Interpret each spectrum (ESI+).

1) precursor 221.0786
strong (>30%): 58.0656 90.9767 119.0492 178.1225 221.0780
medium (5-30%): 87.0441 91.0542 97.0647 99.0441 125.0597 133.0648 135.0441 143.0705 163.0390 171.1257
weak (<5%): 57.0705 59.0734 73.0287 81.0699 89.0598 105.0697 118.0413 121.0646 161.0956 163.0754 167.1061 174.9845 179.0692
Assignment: C10H14NaO4+; most likely C10H14O4 as [M+Na]+. No structure assigned. Elutes at 1.3 min.

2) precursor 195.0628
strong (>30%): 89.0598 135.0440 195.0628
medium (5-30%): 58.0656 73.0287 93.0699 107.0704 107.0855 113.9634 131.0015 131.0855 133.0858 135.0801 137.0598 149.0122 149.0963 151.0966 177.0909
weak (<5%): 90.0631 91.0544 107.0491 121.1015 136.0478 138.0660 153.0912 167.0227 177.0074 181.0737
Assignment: Best ion formula, uncertain: C8H12NaO4+. Elutes at 1.3 min.
Fragment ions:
  195.0628 = precursor
  137.0598 = C8H9O2+ loss of H3NaO2
  135.0440 = C8H7O2+ loss of H5NaO2
  107.0704 = C4H11O3+ loss of C4HNaO
  107.0491 = C7H7O+ loss of CH5NaO3
  93.0699 = C7H9+ loss of CH3NaO4
  89.0598 = C4H9O2+ loss of C4H3NaO2
  73.0287 = C3H5O2+ loss of C5H7NaO2

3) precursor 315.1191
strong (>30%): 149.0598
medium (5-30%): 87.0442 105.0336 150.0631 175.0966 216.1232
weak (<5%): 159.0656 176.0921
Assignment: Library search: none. Formula candidates: C13H19N2O7+ (96% of fragment height). The first would be C13H18N2O7 as [M+H]+. If C13H19N2O7+: main product ions: 216.1232 C10H18NO4+, 175.0966 C8H15O4+, 149.0598 C9H9O2+, 105.0336 C7H5O+, 87.0442 C4H7O2+. Elutes at 1.4 min.

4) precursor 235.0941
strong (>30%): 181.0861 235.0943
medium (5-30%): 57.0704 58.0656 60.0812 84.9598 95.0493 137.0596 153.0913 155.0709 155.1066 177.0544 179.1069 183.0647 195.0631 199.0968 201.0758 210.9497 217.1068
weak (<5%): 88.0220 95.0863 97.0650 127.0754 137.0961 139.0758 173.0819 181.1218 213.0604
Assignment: C11H16NaO4+; most likely C11H16O4 as [M+Na]+. No structure assigned. A better scan would help confirm this. Elutes at 1.4 min.
Fragment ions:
  235.0943 = precursor
  199.0968 = C10H15O4+ loss of CHNa
  195.0631 = C8H12NaO4+ loss of C3H4
  183.0647 = C9H11O4+ loss of C2H5Na
  181.0861 = C10H13O3+ loss of CH3NaO
  173.0819 = C8H13O4+ loss of C3H3Na
  155.1066 = C9H15O2+ loss of C2HNaO2
  155.0709 = C8H11O3+ loss of C3H5NaO
  153.0913 = C9H13O2+ loss of C2H3NaO2
  139.0758 = C8H11O2+ loss of C3H5NaO2
  137.0961 = C9H13O+ loss of C2H3NaO3
  137.0596 = C8H9O2+ loss of C3H7NaO2
  127.0754 = C7H11O2+ loss of C4H5NaO2
  97.0650 = C6H9O+ loss of C5H7NaO3
  95.0863 = C7H11+ loss of C4H5NaO4
  95.0493 = C6H7O+ loss of C5H9NaO3
  57.0704 = C4H9+ loss of C7H7NaO4

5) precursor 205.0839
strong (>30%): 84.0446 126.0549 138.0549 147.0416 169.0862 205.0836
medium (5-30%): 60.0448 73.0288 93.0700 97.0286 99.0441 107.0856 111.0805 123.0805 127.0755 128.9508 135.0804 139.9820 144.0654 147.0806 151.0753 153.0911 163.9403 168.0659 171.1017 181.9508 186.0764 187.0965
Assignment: The ion is C10H14NaO3+. A better scan would help confirm this. Elutes at 1.4 min.

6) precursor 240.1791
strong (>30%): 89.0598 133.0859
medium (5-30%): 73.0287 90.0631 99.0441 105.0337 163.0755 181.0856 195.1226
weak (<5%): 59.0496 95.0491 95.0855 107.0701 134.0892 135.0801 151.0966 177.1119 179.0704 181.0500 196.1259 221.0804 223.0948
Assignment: Best ion formula, uncertain: C10H26NO5+. Elutes at 1.4 min.
Fragment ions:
  195.1226 = C8H19O5+ loss of C2H7N
  99.0441 = C5H7O2+ loss of C5H19NO3
  89.0598 = C4H9O2+ loss of C6H17NO3
  73.0287 = C3H5O2+ loss of C7H21NO3
  59.0496 = C3H7O+ loss of C7H19NO4
Candidates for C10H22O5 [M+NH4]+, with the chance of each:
  3,6,9,12-Tetraoxatetradecan-1-ol, CCOCCOCCOCCOCCO (26%)
  Tetraglyme, COCCOCCOCCOCCOC (5%)
  something else (69%)

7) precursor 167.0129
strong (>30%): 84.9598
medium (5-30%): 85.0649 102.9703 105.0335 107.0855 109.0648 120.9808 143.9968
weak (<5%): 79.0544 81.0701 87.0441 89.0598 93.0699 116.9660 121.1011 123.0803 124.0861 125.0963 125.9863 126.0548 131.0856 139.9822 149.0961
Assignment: Reads as calcium adduct ion (CaC5H7N2O2+). Elutes at 1.4 min.

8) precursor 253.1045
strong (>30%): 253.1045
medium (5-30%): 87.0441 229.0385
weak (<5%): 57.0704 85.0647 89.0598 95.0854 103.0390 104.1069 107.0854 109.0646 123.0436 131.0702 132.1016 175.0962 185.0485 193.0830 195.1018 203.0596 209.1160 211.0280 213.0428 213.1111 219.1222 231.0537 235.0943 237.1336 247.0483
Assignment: C11H18NaO5+; most likely C11H18O5 as [M+Na]+. No structure assigned. A better scan would help confirm this. Elutes at 1.4 min.
Fragment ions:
  253.1045 = precursor
  235.0943 = C11H16NaO4+ loss of H2O
  209.1160 = C10H18NaO3+ loss of CO2
  193.0830 = C9H14NaO3+ loss of C2H4O2
  131.0702 = C6H11O3+ loss of C5H7NaO2
  87.0441 = C4H7O2+ loss of C7H11NaO3

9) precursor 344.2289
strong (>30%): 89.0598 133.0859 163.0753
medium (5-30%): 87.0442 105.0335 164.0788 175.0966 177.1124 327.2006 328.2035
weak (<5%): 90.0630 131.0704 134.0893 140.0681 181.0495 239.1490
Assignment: Likely heptaethylene glycol, OCCOCCOCCOCCOCCOCCOCCO (C14H30O8, [M+NH4]+). Likely class: Organooxygen compounds. Elutes at 1.4 min.
Fragment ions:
  327.2006 = C14H31O8+ loss of NH3
  177.1124 = C8H17O4+ loss of C6H17NO4
  175.0966 = C8H15O4+ loss of C6H19NO4
  163.0753 = C10H11O2+ loss of C4H23NO6
  133.0859 = C6H13O3+
  105.0335 = C7H5O+
  89.0598 = C4H9O2+
  87.0442 = C4H7O2+
Candidates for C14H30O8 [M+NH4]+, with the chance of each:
  heptaethylene glycol, OCCOCCOCCOCCOCCOCCOCCO (87%)
  something else (13%)

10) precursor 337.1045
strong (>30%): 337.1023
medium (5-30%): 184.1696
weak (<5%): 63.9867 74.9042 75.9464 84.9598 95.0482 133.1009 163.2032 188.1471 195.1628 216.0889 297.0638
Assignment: Best ion formula, uncertain: C18H18NaO5+. A better scan would help confirm this. Elutes at 1.4 min.

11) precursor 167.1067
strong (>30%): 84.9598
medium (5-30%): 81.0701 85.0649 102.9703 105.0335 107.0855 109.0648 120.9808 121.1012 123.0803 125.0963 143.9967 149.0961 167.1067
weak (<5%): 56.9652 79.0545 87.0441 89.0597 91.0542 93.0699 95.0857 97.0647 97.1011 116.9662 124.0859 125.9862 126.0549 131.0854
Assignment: C10H15O2+; most likely C10H14O2 as [M+H]+. No structure assigned. Much of the strong signal is not assigned to this ion. Elutes at 1.4 min.

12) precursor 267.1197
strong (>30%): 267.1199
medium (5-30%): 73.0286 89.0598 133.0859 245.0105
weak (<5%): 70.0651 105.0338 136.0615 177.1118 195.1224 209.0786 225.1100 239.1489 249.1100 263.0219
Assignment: Best ion formula, uncertain: C12H20NaO5+. A better scan would help confirm this. Elutes at 1.4 min.
Fragment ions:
  267.1199 = precursor
  249.1100 = C12H18NaO4+ loss of H2O
  225.1100 = C10H18NaO4+ loss of C2H2O
  209.0786 = C9H14NaO4+ loss of C3H6O
  195.1224 = C8H19O5+ loss of C4HNa
  177.1118 = C8H17O4+ loss of C4H3NaO
  133.0859 = C6H13O3+ loss of C6H7NaO2
  105.0338 = C7H5O+ loss of C5H15NaO4
  89.0598 = C4H9O2+ loss of C8H11NaO3
  73.0286 = C3H5O2+ loss of C9H15NaO3

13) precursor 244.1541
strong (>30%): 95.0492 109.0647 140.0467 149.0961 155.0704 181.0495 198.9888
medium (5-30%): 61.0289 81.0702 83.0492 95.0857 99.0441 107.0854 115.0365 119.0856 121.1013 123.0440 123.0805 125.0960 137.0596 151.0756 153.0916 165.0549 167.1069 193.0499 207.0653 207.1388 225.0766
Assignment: C12H22NO4+; most likely C12H18O4 as [M+NH4]+. No structure assigned. Elutes at 1.4 min.
Fragment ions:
  167.1069 = C10H15O2+ loss of C2H7NO2
  155.0704 = C8H11O3+ loss of C4H11NO
  153.0916 = C9H13O2+ loss of C3H9NO2
  151.0756 = C9H11O2+ loss of C3H11NO2
  149.0961 = C10H13O+ loss of C2H9NO3
  140.0467 = C7H8O3+•
  125.0960 = C8H13O+ loss of C4H9NO3
  123.0805 = C8H11O+ loss of C4H11NO3
  123.0440 = C7H7O2+ loss of C5H15NO2
  121.1013 = C9H13+ loss of C3H9NO4
  119.0856 = C9H11+ loss of C3H11NO4
  109.0647 = C7H9O+ loss of C5H13NO3
  107.0854 = C8H11+ loss of C4H11NO4
  99.0441 = C5H7O2+ loss of C7H15NO2
  95.0857 = C7H11+ loss of C5H11NO4
  95.0492 = C6H7O+ loss of C6H15NO3
  83.0492 = C5H7O+ loss of C7H15NO3
  81.0702 = C6H9+ loss of C6H13NO4
  61.0289 = C2H5O2+ loss of C10H17NO2

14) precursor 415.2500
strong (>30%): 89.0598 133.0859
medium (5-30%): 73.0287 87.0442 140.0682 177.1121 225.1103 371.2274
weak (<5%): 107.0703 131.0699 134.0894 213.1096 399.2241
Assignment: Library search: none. Formula: undetermined. Low-mass fragments fit 89.0598 C4H9O2+, 87.0442 C4H7O2+, 73.0287 C3H5O2+. Elutes at 1.4 min.

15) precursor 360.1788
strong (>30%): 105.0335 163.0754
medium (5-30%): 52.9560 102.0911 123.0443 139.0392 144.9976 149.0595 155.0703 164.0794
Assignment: Tentatively Di(propylene glycol) dibenzoate, CC(COCC(C)OC(=O)c1ccccc1)OC(=O)c1ccccc1 (C20H22O5, [M+NH4]+). Likely class: Benzene and substituted derivatives. Elutes at 1.4 min.
Fragment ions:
  163.0754 = C10H11O2+ loss of C10H15NO3
  155.0703 = C8H11O3+
  149.0595 = C9H9O2+
  139.0392 = C7H7O3+
  123.0443 = C7H7O2+
  105.0335 = C7H5O+
Candidates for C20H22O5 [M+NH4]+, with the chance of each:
  Di(propylene glycol) dibenzoate, CC(COCC(C)OC(=O)c1ccccc1)OC(=O)c1ccccc1 (60%)
  2-(2-benzoyloxypropoxy)propyl benzoate, CC(COC(=O)c1ccccc1)OCC(C)OC(=O)c1ccccc1 (14%)
  2-(1-benzoyloxypropan-2-yloxy)propyl benzoate, CC(COC(=O)c1ccccc1)OC(C)COC(=O)c1ccccc1 (6%)
  3-(3-benzoyloxypropoxy)propyl benzoate, O=C(OCCCOCCCOC(=O)c1ccccc1)c1ccccc1 (4%)
  something else (16%)

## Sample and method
Species: Homo sapiens
Acquired on: Q Exactive
Study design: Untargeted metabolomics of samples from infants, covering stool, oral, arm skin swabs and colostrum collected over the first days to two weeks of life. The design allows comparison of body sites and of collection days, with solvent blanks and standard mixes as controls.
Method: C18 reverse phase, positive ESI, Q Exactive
Time: day 3
Material: feces
Extract: ethanol-water (9:1)
Tags: SEED, untargeted metabolomics, fecal
MassIVE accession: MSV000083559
